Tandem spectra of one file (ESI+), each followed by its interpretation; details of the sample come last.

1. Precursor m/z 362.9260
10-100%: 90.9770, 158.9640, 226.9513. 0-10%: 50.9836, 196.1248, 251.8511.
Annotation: Reads as inorganic or metal-containing ion. tR 25.2 min.

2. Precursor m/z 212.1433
10-100%: 170.0963 [C12H12N+ (loss of C3H6)], 172.0869, 212.1430 [C15H18N+ (precursor)]. 0-10%: 57.9637, 62.9825, 101.8907, 171.0995, 171.1489.
Annotation: C15H18N+; most likely C15H17N as [M+H]+. No structure assigned. tR 25.3 min.
Possible structures (probability): pronethalol, CC(C)NCC(O)c1ccc2ccccc2c1 as [M+H-H2O]+: 14%; N-phenyl-4-propan-2-ylaniline, CC(C)c1ccc(Nc2ccccc2)cc1 as [M+H]+: 4%; not listed: 82%

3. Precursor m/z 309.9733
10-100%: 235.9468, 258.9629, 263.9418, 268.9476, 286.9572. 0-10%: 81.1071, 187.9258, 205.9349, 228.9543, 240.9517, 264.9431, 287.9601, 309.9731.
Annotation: Reads as inorganic or metal-containing ion. tR 25.4 min.

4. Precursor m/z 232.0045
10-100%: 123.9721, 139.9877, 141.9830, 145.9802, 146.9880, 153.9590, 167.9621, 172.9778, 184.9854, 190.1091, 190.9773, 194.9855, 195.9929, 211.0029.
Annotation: Reads as inorganic or metal-containing ion. tR 25.4 min.

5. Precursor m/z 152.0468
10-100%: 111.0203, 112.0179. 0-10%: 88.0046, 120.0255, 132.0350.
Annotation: Formula candidates: C4H11NO3P+, score 0.27. tR 25.3 min.

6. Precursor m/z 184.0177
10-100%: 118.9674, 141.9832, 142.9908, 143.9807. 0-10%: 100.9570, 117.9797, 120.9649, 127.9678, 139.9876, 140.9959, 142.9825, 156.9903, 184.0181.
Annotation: Reads as inorganic or metal-containing ion. tR 25.4 min.

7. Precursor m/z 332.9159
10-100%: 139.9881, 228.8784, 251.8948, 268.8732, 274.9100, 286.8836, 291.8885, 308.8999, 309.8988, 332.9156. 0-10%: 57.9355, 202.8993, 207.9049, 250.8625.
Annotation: Reads as inorganic or metal-containing ion. tR 25.4 min.

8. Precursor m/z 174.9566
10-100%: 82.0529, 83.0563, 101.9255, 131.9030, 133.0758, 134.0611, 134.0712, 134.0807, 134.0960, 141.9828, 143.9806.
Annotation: Unknown. tR 25.4 min.

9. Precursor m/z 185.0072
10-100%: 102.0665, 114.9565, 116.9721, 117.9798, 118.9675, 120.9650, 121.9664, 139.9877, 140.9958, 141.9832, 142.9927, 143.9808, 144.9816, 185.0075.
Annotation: Reads as inorganic or metal-containing ion. tR 25.4 min.

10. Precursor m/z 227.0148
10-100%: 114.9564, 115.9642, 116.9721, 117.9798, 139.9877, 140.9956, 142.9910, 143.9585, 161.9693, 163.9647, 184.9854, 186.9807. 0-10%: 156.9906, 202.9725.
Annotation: Reads as inorganic or metal-containing ion. tR 25.4 min.

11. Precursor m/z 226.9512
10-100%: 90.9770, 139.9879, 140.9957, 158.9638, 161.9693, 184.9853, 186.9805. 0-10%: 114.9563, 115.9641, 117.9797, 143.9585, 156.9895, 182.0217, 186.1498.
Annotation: Reads as inorganic or metal-containing ion. tR 25.2 min.

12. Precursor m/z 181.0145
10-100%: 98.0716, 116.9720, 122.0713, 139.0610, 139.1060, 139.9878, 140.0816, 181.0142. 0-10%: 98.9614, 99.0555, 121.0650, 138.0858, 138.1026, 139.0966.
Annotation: Reads as inorganic or metal-containing ion. A better scan would help confirm this. tR 25.3 min.

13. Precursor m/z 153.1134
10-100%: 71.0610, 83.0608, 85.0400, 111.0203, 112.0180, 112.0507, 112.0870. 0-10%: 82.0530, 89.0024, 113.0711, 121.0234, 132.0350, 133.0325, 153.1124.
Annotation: Tentative composition C7H13N4+. This spectrum alone may not be enough to confirm it. Much of the strong signal is not assigned to this ion. tR 25.2 min.

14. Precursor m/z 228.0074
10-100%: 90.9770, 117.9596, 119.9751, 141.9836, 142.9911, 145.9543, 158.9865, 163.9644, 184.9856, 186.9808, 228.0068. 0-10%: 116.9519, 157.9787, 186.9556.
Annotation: Reads as inorganic or metal-containing ion. tR 25.3 min.

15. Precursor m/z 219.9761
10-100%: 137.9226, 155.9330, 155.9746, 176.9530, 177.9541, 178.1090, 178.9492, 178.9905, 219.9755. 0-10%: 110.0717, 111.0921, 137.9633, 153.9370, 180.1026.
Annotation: Reads as inorganic or metal-containing ion. tR 25.4 min.

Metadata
Organisms in the study include: Maribacter ulvicola strain DSM 15366, Algoriphagus sp. PR1, Zobellia uliginosa, Labrenzia sp. 011
Run details: extract: SPE with methanol steps (20, 50, 100%); medium: marine broth
Study: SPE extracts of four marine bacteria cultured in marine broth
MassIVE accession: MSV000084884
